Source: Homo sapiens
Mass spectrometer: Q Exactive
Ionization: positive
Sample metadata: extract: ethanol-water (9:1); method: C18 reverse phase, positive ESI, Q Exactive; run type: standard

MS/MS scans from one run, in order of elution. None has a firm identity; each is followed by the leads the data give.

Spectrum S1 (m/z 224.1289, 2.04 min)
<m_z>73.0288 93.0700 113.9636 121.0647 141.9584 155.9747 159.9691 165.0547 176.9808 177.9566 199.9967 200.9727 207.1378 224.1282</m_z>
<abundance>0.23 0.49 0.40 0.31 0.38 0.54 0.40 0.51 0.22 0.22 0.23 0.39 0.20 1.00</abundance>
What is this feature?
Best ion formula, uncertain: C12H18NO3+. Some main peaks are unassigned, so the spectrum may be mixed.

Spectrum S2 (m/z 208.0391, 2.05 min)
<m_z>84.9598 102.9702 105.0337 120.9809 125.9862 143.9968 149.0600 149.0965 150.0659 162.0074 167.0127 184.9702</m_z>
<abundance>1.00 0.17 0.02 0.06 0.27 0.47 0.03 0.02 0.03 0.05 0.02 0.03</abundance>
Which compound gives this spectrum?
Probably not a sample metabolite as such: calcium adduct ion, CaC7H10N3O2+. Estimated probability 0.80.

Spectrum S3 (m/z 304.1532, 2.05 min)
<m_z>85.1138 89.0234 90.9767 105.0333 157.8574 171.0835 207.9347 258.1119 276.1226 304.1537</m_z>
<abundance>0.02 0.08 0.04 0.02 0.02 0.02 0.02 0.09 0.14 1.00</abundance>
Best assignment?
Likely formula C17H21NO4 ([M+H]+, ion C17H22NO4+). Estimated probability 0.81.
Fragment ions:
  304.1537 = C17H22NO4+ precursor
  276.1226 = C15H18NO4+
  258.1119 = C15H16NO3+
  105.0333 = C7H5O+
  89.0234 = C3H5O3+

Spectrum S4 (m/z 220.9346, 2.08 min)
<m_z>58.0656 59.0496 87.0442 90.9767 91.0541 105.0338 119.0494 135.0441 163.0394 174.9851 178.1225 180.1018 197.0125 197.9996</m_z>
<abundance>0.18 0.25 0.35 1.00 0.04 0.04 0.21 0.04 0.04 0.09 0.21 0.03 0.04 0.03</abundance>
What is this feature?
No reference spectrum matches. No formula scored well.

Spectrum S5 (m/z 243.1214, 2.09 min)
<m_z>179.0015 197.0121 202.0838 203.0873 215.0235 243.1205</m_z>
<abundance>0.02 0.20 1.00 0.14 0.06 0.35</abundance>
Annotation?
Likely formula C12H18O5 ([M+H]+, ion C12H19O5+). This scan alone may not settle the call. Estimated probability 0.74.

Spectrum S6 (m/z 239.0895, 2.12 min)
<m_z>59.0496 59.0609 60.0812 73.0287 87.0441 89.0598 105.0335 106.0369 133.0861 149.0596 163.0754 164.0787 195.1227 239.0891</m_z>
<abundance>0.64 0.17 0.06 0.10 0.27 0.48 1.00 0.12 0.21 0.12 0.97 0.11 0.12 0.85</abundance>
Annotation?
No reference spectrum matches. Candidate ion formulas, none certain: C12H15O5+ (70% of fragment height). Fragments with one fitting formula: 89.0598 C4H9O2+, 87.0441 C4H7O2+, 73.0287 C3H5O2+, 60.0812 C3H10N+, 59.0609 C2H7N2+, 59.0496 C3H7O+.

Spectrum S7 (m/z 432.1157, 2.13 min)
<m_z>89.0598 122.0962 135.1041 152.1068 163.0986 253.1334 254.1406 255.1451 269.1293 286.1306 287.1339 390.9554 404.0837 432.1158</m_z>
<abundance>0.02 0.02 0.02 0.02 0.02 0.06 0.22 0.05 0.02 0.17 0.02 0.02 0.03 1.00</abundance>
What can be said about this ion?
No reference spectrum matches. No formula scored well. Losses from the precursor: C2H4 to 404.0837. Fragments with one fitting formula: 122.0962 C8H12N+, 89.0598 C4H9O2+.

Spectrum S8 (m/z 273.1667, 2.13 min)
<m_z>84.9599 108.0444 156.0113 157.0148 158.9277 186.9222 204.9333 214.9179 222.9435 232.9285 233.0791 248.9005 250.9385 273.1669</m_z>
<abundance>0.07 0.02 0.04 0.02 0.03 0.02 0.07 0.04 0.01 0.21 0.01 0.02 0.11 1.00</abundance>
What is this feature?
Reads as inorganic or metal-containing ion. Estimated probability 0.80.

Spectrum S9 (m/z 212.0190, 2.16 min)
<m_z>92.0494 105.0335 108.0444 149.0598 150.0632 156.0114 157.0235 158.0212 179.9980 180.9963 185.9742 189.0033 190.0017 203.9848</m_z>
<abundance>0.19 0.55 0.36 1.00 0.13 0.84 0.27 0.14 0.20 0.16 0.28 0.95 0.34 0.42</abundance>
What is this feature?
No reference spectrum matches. No formula scored well.

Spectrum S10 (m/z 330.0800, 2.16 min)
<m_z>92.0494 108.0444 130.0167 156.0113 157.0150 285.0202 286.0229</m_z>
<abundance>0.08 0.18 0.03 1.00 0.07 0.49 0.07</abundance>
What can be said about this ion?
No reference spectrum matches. Candidate ion formulas, none certain: C17H16NO4S+ (84% of fragment height). The first would be C17H15NO4S as [M+H]+. Under C17H16NO4S+: main product ions: 285.0202 C15H9O4S+, 156.0113 C6H6NO2S+, 108.0444 C6H6NO+, 92.0494 C6H6N+.

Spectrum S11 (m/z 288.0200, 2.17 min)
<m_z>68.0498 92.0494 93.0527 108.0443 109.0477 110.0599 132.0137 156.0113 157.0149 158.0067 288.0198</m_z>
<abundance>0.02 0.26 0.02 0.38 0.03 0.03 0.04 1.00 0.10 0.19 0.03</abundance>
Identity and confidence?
[M+H]+ of C10H10ClN3O3S; best candidate, uncertain: Cc1onc(NS(=O)(=O)c2ccc(N)cc2)c1Cl. Estimated probability 0.67.
Structure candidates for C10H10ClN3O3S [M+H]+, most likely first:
  Cc1onc(NS(=O)(=O)c2ccc(N)cc2)c1Cl (67%)
  none of these (33%)
Fragment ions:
  288.0198 = C10H11ClN3O3S+ precursor
  156.0113 = C6H6NO2S+
  108.0443 = C6H6NO+
  92.0494 = C6H6N+

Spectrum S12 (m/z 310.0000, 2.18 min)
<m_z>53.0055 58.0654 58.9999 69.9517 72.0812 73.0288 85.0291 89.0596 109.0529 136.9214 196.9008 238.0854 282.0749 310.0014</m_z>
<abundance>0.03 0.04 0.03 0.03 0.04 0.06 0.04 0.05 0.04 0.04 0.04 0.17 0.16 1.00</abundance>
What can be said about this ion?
Ion formula C10H10ClN3NaO3S+; adduct and structure open. This ion alone may not settle the call.

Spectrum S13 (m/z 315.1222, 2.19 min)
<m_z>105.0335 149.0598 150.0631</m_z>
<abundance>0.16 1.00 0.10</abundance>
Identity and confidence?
Likely Diethylene glycol dibenzoate, O=C(OCCOCCOC(=O)c1ccccc1)c1ccccc1 (C18H18O5, [M+H]+). Estimated probability 0.84.
Structure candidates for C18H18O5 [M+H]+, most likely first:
  Diethylene glycol dibenzoate, O=C(OCCOCCOC(=O)c1ccccc1)c1ccccc1 (84%)
  none of these (16%)
Fragment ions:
  149.0598 = C9H9O2+ (piece *CCOC(=O)c1ccccc1)
  105.0335 = C7H5O+ benzoyl

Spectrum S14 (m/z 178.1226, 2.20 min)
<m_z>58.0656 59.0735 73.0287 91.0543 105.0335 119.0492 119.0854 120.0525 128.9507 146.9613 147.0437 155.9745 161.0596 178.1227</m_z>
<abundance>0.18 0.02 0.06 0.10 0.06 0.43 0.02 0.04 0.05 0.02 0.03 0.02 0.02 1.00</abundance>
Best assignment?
Likely formula C11H16NO ([M]+, ion C11H16NO+). Estimated probability 0.84.
Structure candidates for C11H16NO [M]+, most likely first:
  trimethyl(phenacyl)azanium, C[N+](C)(C)CC(=O)c1ccccc1 (53%)
  none of these (47%)
Fragment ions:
  178.1227 = C11H16NO+ precursor
  119.0492 = C8H7O+
  105.0335 = C7H5O+
  91.0543 = C7H7+
  58.0656 = C3H8N+

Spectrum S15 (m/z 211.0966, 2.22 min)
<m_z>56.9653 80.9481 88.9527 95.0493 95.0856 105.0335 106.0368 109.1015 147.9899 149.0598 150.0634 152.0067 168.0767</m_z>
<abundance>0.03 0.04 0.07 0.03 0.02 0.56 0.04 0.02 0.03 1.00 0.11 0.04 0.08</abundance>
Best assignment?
[M+H]+ of C11H14O4; a weak lead is 2-(2-Hydroxyethoxy)ethyl benzoate, O=C(OCCOCCO)c1ccccc1 or something close to it. Class: Benzene and substituted derivatives. Estimated probability 0.52.
Structure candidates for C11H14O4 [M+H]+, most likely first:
  2-(2-Hydroxyethoxy)ethyl benzoate, O=C(OCCOCCO)c1ccccc1 (44%)
  none of these (56%)
Fragment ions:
  149.0598 = C9H9O2+
  105.0335 = C7H5O+
